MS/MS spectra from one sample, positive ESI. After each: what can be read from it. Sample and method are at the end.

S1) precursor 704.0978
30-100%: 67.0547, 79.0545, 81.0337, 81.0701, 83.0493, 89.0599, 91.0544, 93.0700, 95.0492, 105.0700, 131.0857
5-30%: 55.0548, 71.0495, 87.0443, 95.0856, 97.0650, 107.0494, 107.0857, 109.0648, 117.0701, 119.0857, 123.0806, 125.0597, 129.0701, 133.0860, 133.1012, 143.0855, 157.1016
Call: By mass alone: 131.0857 C10H11+, 105.0700 C8H9+, 95.0492 C6H7O+, 91.0544 C7H7+, 89.0599 C4H9O2+, 83.0493 C5H7O+, 81.0337 C5H5O+, 79.0545 C6H7+. Elutes at 301 s.

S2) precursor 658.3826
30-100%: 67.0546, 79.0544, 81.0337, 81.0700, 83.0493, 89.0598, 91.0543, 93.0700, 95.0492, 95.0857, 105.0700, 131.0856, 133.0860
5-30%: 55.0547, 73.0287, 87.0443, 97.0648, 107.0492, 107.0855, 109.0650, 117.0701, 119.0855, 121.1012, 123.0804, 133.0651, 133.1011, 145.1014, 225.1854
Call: By mass alone: 131.0856 C10H11+, 105.0700 C8H9+, 91.0543 C7H7+, 89.0598 C4H9O2+, 83.0493 C5H7O+, 81.0700 C6H9+, 81.0337 C5H5O+, 79.0544 C6H7+. Elutes at 302 s.

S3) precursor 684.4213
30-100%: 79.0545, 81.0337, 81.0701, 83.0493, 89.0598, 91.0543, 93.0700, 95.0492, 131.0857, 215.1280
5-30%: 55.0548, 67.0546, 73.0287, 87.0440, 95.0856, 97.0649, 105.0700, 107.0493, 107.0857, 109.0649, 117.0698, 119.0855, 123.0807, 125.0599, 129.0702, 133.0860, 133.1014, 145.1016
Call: By mass alone: 131.0857 C10H11+, 95.0492 C6H7O+, 91.0543 C7H7+, 89.0598 C4H9O2+, 83.0493 C5H7O+, 81.0701 C6H9+, 81.0337 C5H5O+, 79.0545 C6H7+. Candidate ion formulas, none certain: C36H63NO9P+ (100% of fragment height). Elutes at 305 s.

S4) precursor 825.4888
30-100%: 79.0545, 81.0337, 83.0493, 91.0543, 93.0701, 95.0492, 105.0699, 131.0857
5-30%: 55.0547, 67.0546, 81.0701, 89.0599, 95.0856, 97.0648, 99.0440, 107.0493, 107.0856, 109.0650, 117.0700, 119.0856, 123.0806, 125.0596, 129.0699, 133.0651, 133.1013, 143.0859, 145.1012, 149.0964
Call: By mass alone: 131.0857 C10H11+, 105.0699 C8H9+, 95.0492 C6H7O+, 93.0701 C7H9+, 91.0543 C7H7+, 83.0493 C5H7O+, 81.0337 C5H5O+, 79.0545 C6H7+. Elutes at 305 s.

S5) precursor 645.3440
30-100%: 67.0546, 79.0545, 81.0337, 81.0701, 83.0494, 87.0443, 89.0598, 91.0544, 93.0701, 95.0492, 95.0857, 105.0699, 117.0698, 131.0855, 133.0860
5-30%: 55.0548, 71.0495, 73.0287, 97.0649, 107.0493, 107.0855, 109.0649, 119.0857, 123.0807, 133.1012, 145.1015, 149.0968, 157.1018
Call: By mass alone: 131.0855 C10H11+, 105.0699 C8H9+, 95.0492 C6H7O+, 91.0544 C7H7+, 89.0598 C4H9O2+, 83.0494 C5H7O+, 81.0337 C5H5O+, 79.0545 C6H7+. Candidate ion formulas, none certain: C27H53N2O15+ (100% of fragment height). Elutes at 305 s.

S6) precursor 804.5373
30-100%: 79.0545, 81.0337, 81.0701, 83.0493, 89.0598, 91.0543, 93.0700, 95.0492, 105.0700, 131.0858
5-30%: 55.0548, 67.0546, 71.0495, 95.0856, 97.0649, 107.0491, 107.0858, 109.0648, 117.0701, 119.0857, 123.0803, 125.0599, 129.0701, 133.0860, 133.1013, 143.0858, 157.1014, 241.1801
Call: By mass alone: 131.0858 C10H11+, 105.0700 C8H9+, 95.0492 C6H7O+, 93.0700 C7H9+, 91.0543 C7H7+, 83.0493 C5H7O+, 81.0337 C5H5O+, 79.0545 C6H7+. Elutes at 307 s.

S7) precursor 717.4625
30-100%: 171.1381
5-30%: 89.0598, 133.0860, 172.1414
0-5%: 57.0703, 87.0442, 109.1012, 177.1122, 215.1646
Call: Assigned ions: 171.1381 C10H19O2+, 89.0598 C4H9O2+, 57.0703 C4H9+. [M+H]+ of C34H68O15, probably CCCCCCCC(=O)OCCOCCOCCOCCOCCOCCOCCOCCOCCOCCOCCOCCOCCO. Likely class: Fatty Acyls. Estimated probability 0.74. Elutes at 319 s.
Candidates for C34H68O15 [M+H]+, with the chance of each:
  0.74 CCCCCCCC(=O)OCCOCCOCCOCCOCCOCCOCCOCCOCCOCCOCCOCCOCCO
  0.26 other

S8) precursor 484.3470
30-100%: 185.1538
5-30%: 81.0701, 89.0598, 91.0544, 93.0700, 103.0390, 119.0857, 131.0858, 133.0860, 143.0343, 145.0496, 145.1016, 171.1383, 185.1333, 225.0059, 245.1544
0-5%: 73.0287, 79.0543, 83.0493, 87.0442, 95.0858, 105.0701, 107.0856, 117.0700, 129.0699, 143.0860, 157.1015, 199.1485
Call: By mass alone: 171.1383 C10H19O2+, 145.1016 C11H13+, 143.0343 C6H7O4+, 119.0857 C9H11+, 103.0390 C4H7O3+, 93.0700 C7H9+, 91.0544 C7H7+, 89.0598 C4H9O2+. Candidate ion formulas, none certain: C23H50NO9+ (100% of fragment height); C27H50NO4S+ (100% of fragment height). Elutes at 339 s.

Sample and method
Instrument: Q Exactive
Run type: blank
Method: C18 RP-UHPLC Q Exactive positive
Title: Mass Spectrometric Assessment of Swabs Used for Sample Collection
Tags: Swab, metabolomics, GNPS, feces
Repository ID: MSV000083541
